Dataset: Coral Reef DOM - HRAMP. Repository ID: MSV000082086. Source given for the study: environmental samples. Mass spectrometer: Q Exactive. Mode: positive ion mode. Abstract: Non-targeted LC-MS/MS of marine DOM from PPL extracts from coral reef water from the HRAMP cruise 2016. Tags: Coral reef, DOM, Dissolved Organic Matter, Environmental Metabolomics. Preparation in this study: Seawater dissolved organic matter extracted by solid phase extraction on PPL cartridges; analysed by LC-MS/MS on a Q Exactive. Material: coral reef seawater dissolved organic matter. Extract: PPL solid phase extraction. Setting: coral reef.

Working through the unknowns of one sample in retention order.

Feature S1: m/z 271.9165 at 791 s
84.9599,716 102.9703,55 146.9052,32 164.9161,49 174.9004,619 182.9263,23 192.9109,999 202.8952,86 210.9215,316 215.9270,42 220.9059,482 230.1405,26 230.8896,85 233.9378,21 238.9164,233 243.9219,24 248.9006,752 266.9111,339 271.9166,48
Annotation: Reads as inorganic or metal-containing ion.

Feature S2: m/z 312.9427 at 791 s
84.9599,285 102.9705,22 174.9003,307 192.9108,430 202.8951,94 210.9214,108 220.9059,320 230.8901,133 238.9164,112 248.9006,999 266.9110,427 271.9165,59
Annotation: Reads as inorganic or metal-containing ion.

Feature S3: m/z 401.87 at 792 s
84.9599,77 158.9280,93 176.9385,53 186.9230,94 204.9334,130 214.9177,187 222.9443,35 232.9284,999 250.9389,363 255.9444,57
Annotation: Reads as inorganic or metal-containing ion.

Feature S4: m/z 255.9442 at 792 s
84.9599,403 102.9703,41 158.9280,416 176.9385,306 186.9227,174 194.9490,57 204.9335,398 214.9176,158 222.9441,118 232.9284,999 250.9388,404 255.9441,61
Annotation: Reads as inorganic or metal-containing ion.

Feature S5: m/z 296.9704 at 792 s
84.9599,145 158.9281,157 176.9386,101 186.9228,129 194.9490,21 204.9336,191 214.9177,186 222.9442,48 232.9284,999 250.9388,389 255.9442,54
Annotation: Reads as inorganic or metal-containing ion.

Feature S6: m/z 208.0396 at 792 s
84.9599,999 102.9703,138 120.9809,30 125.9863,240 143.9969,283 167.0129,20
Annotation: Likely calcium adduct ion: CaC7H10N3O2+.

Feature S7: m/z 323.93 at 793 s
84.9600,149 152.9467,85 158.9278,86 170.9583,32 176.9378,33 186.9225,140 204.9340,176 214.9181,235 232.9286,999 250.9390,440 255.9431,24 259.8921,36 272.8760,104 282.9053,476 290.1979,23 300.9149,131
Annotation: Reads as inorganic or metal-containing ion.

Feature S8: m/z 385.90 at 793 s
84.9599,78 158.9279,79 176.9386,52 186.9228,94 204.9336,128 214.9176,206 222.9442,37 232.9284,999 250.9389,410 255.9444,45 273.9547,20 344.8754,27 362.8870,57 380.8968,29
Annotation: Reads as inorganic or metal-containing ion.

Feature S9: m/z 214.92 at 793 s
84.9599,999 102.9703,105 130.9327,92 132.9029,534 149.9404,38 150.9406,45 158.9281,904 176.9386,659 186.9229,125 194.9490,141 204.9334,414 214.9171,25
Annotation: Reads as inorganic or metal-containing ion.

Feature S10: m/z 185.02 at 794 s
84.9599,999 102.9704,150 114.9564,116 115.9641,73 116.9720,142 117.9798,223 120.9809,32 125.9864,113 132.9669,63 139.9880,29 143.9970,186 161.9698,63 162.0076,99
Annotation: Reads as inorganic or metal-containing ion.

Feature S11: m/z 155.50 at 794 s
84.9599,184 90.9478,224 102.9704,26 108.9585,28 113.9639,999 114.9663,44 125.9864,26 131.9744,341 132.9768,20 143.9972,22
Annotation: Reads as inorganic or metal-containing ion.

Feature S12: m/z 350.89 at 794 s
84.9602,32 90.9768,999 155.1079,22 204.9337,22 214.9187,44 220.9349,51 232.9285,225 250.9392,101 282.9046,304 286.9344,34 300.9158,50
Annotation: Reads as inorganic or metal-containing ion.

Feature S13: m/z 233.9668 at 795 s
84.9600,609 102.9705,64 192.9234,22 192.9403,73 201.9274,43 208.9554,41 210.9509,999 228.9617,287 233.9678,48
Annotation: Reads as inorganic or metal-containing ion.

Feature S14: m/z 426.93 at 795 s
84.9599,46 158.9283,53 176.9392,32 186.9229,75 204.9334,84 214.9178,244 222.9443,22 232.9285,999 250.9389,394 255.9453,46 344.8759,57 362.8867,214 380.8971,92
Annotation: Reads as inorganic or metal-containing ion.

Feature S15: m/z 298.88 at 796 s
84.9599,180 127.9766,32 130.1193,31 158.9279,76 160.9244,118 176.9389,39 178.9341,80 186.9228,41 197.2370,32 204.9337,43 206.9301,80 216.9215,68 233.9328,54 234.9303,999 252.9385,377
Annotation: Reads as inorganic or metal-containing ion.

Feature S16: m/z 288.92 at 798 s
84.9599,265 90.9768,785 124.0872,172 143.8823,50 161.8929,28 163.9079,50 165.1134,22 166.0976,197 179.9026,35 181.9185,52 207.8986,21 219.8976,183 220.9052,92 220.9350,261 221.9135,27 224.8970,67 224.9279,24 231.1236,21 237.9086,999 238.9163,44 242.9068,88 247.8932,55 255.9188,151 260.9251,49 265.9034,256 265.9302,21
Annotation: Reads as inorganic or metal-containing ion.

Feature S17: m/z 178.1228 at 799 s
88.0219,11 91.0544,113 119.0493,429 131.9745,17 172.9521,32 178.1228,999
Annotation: Low-mass fragments fit 91.0544 C7H7+. Formula: undetermined. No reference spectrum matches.

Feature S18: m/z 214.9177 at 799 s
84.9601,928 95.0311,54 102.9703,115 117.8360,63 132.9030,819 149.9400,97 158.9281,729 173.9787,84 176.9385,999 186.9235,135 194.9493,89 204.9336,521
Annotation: Reads as inorganic or metal-containing ion.

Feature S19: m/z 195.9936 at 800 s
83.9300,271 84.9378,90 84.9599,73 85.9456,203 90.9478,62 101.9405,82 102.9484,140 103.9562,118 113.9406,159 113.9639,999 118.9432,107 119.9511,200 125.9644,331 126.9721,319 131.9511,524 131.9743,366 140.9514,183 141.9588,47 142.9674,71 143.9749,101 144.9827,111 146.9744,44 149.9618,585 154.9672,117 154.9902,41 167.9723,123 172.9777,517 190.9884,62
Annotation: Reads as inorganic or metal-containing ion.
